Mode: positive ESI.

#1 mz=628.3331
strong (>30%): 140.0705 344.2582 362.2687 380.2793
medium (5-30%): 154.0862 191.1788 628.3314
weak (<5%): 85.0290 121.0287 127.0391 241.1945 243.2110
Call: Tentative composition C31H50NO12+. This scan alone may not settle the call. Elutes at 5.3 min.
Fragment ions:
- m/z 121.0287 C7H5O2+
- m/z 154.0862 C8H12NO2+
- m/z 191.1788 C14H23+
- m/z 344.2582 C22H34NO2+
- m/z 362.2687 C22H36NO3+
- m/z 380.2793 C22H38NO4+
- m/z 628.3314 precursor

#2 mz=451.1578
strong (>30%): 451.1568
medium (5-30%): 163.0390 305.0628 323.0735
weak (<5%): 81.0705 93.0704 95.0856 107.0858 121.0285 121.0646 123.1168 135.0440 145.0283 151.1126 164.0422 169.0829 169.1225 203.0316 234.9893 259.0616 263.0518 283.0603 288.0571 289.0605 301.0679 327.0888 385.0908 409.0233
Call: Ion C20H28NaO10+, likely [M+Na]+ of C20H28O10; structure open. Elutes at 5.3 min.
Fragment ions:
- m/z 81.0705 C6H9+
- m/z 93.0704 C7H9+
- m/z 121.0285 C7H5O2+
- m/z 123.1168 C9H15+
- m/z 135.0440 C8H7O2+
- m/z 145.0283 C9H5O2+
- m/z 163.0390 C9H7O3+
- m/z 169.0829 C7H14NaO3+
- m/z 169.1225 C10H17O2+
- m/z 203.0316 C9H8NaO4+
- m/z 263.0518 C11H12NaO6+
- m/z 305.0628 C13H14NaO7+
- m/z 323.0735 C13H16NaO8+
- m/z 451.1568 precursor

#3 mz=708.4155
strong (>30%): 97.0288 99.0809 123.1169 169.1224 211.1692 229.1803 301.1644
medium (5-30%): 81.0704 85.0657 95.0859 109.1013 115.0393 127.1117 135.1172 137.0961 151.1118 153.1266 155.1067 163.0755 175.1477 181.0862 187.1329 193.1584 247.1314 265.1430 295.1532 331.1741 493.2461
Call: Tentative composition C32H63NNaO14+. Another ion of the same compound would help confirm this. Elutes at 5.3 min.
Fragment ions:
- m/z 81.0704 C6H9+
- m/z 85.0657 C5H9O+
- m/z 95.0859 C7H11+
- m/z 97.0288 C5H5O2+
- m/z 99.0809 C6H11O+
- m/z 109.1013 C8H13+
- m/z 115.0393 C5H7O3+
- m/z 123.1169 C9H15+
- m/z 127.1117 C8H15O+
- m/z 135.1172 C10H15+
- m/z 137.0961 C9H13O+
- m/z 151.1118 C10H15O+
- m/z 153.1266 C10H17O+
- m/z 155.1067 C9H15O2+
- m/z 163.0755 C10H11O2+
- m/z 169.1224 C10H17O2+
- m/z 175.1477 C13H19+
- m/z 181.0862 C10H13O3+
- m/z 187.1329 C10H19O3+
- m/z 193.1584 C13H21O+
- m/z 211.1692 C13H23O2+
- m/z 229.1803 C13H25O3+
- m/z 265.1430 C15H21O4+
- m/z 301.1644 C15H25O6+

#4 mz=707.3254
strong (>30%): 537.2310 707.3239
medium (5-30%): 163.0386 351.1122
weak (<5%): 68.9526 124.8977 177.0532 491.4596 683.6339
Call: Tentative composition C34H52NaO14+. Elutes at 5.5 min.
Fragment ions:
- m/z 163.0386 C9H7O3+
- m/z 177.0532 C8H10NaO3+
- m/z 351.1122 C10H23O13+
- m/z 707.3239 precursor

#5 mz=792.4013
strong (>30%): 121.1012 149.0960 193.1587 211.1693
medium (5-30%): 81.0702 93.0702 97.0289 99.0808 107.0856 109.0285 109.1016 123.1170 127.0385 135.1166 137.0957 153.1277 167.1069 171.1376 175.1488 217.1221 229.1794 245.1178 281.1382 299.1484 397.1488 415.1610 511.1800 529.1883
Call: Tentative composition C37H62NO17+. Elutes at 5.5 min.
Fragment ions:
- m/z 81.0702 C6H9+
- m/z 93.0702 C7H9+
- m/z 97.0289 C5H5O2+
- m/z 99.0808 C6H11O+
- m/z 107.0856 C8H11+
- m/z 109.0285 C6H5O2+
- m/z 109.1016 C8H13+
- m/z 121.1012 C9H13+
- m/z 123.1170 C9H15+
- m/z 127.0385 C6H7O3+
- m/z 135.1166 C10H15+
- m/z 137.0957 C9H13O+
- m/z 149.0960 C10H13O+
- m/z 153.1277 C10H17O+
- m/z 167.1069 C10H15O2+
- m/z 171.1376 C10H19O2+
- m/z 175.1488 C13H19+
- m/z 193.1587 C13H21O+
- m/z 211.1693 C13H23O2+
- m/z 217.1221 C14H17O2+
- m/z 229.1794 C13H25O3+
- m/z 245.1178 C15H17O3+
- m/z 281.1382 C15H21O5+
- m/z 299.1484 C15H23O6+
- m/z 397.1488 C19H25O9+
- m/z 415.1610 C19H27O10+

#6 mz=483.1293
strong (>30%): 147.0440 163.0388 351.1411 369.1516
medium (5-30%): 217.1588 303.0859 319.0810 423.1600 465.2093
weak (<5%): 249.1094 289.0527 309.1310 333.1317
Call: Ion C25H23O10+, likely [M+H-H2O]+ of C25H24O11; structure open. This scan alone may not settle the call. Elutes at 5.6 min.
Fragment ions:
- m/z 147.0440 C9H7O2+
- m/z 163.0388 C9H7O3+
- m/z 303.0859 C16H15O6+
- m/z 319.0810 C16H15O7+
Candidates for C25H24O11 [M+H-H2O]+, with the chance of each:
- O=C(C=Cc1ccc(O)c(O)c1)OC1CC(O)(C(=O)O)CC(O)C1OC(=O)C=Cc1ccc(O)cc1 0.08
- O=C(C=Cc1ccc(O)cc1)OC1CC(O)(C(=O)O)CC(OC(=O)C=Cc2ccc(O)c(O)c2)C1O 0.05
- not listed 0.87

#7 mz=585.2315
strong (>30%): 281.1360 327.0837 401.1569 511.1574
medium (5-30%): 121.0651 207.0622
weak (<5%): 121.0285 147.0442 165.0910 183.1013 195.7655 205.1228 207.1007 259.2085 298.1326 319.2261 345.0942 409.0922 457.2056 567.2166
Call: Tentative composition C31H37O11+. This scan alone may not settle the call. Elutes at 5.6 min.

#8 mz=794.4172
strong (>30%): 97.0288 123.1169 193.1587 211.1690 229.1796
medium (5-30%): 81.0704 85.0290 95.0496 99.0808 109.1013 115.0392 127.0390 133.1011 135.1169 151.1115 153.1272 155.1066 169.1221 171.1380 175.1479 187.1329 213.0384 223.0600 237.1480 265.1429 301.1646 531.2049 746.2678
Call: Small ions: 135.1169 C10H15+, 133.1011 C10H13+, 123.1169 C9H15+, 115.0392 C5H7O3+, 109.1013 C8H13+, 99.0808 C6H11O+, 97.0288 C5H5O2+, 95.0496 C6H7O+, 85.0290 C4H5O2+, 81.0704 C6H9+. Formula: undetermined. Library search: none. Elutes at 5.6 min.

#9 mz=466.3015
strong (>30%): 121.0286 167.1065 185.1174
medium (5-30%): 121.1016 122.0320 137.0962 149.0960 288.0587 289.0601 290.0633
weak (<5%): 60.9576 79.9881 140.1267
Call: Small ions: 137.0962 C9H13O+, 121.1016 C9H13+. Formula: undetermined. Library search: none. Elutes at 5.7 min.

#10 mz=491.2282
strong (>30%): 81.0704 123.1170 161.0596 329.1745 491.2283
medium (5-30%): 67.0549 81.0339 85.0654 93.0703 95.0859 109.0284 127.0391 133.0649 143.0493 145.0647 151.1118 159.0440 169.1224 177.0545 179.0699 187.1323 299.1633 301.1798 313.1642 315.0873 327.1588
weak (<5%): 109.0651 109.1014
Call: Tentative composition C26H35O9+. Elutes at 5.7 min.
Fragment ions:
- m/z 67.0549 C5H7+
- m/z 81.0339 C5H5O+
- m/z 81.0704 C6H9+
- m/z 85.0654 C5H9O+
- m/z 93.0703 C7H9+
- m/z 95.0859 C7H11+
- m/z 109.0284 C6H5O2+
- m/z 109.0651 C7H9O+
- m/z 109.1014 C8H13+
- m/z 123.1170 C9H15+
- m/z 127.0391 C6H7O3+
- m/z 133.0649 C9H9O+
- m/z 143.0493 C10H7O+
- m/z 145.0647 C10H9O+
- m/z 151.1118 C10H15O+
- m/z 159.0440 C10H7O2+
- m/z 161.0596 C10H9O2+
- m/z 169.1224 C10H17O2+
- m/z 177.0545 C10H9O3+
- m/z 179.0699 C10H11O3+
- m/z 187.1323 C10H19O3+
- m/z 299.1633 C19H23O3+
- m/z 301.1798 C19H25O3+
- m/z 313.1642 C16H25O6+
- m/z 315.0873 C17H15O6+
- m/z 327.1588 C20H23O4+
- m/z 329.1745 C20H25O4+
- m/z 491.2283 precursor

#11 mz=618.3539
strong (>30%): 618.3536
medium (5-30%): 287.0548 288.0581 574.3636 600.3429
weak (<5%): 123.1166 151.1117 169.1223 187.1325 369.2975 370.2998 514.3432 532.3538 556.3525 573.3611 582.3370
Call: The ion is C29H54NaO12+. The selected precursor is its M+1 isotope peak. Elutes at 5.8 min.

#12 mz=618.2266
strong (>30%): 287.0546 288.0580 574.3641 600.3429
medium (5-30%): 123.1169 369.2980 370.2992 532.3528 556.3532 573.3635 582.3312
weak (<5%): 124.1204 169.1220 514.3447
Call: The ion is C31H37O13+. The selected precursor is its M+1 isotope peak. Elutes at 5.8 min.

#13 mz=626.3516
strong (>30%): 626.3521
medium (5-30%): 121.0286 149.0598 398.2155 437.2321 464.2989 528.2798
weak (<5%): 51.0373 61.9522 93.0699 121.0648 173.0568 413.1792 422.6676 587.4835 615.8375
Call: Neutral losses: C6H10O5 to 464.2989. Small ions: 93.0699 C7H9+. Candidate ion formulas, none certain: C36H52NO6S+ (71% of fragment height). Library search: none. Elutes at 5.9 min.

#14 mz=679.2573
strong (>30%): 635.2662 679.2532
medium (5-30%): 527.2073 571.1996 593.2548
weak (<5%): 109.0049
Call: Neutral losses: CO2 to 635.2662. Candidate ion formulas, none certain: C31H44NaO15+ (100% of fragment height). Top candidate: [M+Na]+ of C31H44O15. Assuming C31H44NaO15+: peaks explained: 635.2662 C30H44NaO13+, 593.2548 C28H42NaO12+, 571.1996 C24H36NaO14+. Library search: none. Elutes at 6.1 min.

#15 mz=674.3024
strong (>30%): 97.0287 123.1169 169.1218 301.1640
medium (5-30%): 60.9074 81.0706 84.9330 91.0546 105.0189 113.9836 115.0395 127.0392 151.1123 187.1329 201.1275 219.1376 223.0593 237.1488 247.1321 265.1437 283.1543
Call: Candidate ion formulas, none certain: C31H48NO15+ (94% of fragment height). Top candidate: [M+NH4]+ of C31H44O15. Assuming C31H48NO15+: fragment formulas: 301.1640 C15H25O6+, 283.1543 C15H23O5+, 265.1437 C15H21O4+, 247.1321 C15H19O3+, 237.1488 C14H21O3+, 223.0593 C11H11O5+, 219.1376 C14H19O2+, 201.1275 C14H17O+, 187.1329 C10H19O3+, 169.1218 C10H17O2+, 151.1123 C10H15O+, 127.0392 C6H7O3+, 123.1169 C9H15+, 115.0395 C5H7O3+, 105.0189 C3H5O4+, 97.0287 C5H5O2+, 91.0546 C7H7+, 81.0706 C6H9+. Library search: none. Elutes at 6.1 min.

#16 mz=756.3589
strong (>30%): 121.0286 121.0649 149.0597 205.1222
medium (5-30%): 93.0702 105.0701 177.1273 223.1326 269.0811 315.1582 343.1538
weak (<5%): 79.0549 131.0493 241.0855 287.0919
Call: Candidate ion formulas, none certain: C40H54NO13+ (98% of fragment height). Assuming C40H54NO13+: fragments: 343.1538 C20H23O5+, 315.1582 C19H23O4+, 269.0811 C16H13O4+, 223.1326 C13H19O3+, 205.1222 C13H17O2+, 177.1273 C12H17O+, 149.0597 C9H9O2+, 131.0493 C9H7O+, 121.0649 C8H9O+, 121.0286 C7H5O2+, 105.0701 C8H9+, 93.0702 C7H9+. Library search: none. Elutes at 6.1 min.

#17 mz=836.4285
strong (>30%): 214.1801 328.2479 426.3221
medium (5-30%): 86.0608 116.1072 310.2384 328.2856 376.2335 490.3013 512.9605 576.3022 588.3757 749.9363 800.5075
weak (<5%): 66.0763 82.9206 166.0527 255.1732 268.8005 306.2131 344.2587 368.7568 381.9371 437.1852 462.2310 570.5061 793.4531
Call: Small ions: 116.1072 C6H14NO+, 86.0608 C4H8NO+. Formula: undetermined. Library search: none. Elutes at 6.3 min.

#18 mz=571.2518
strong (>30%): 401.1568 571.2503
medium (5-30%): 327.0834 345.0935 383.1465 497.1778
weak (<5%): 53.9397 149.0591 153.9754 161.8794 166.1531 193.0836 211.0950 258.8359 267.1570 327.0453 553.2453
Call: Tentative composition C29H40NaO10+. Elutes at 6.4 min.
Fragment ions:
- m/z 193.0836 C9H14NaO3+
- m/z 211.0950 C9H16NaO4+
- m/z 267.1570 C13H24NaO4+
- m/z 327.0834 C16H16NaO6+
- m/z 345.0935 C16H18NaO7+
- m/z 383.1465 C20H24NaO6+
- m/z 401.1568 C20H26NaO7+
- m/z 497.1778 C25H30NaO9+ (C4H10O lost)
- m/z 571.2503 precursor

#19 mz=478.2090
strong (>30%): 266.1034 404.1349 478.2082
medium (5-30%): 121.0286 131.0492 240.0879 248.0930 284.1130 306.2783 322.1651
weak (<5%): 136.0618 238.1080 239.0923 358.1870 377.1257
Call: Candidate ion formulas, none certain: C24H32NO9+ (83% of fragment height). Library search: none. Elutes at 6.5 min.

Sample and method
Source: Vitex agnus-castus
Acquired on: Orbitrap Fusion
Material: leaf
Setting: botanical garden, adult live plants
Dataset: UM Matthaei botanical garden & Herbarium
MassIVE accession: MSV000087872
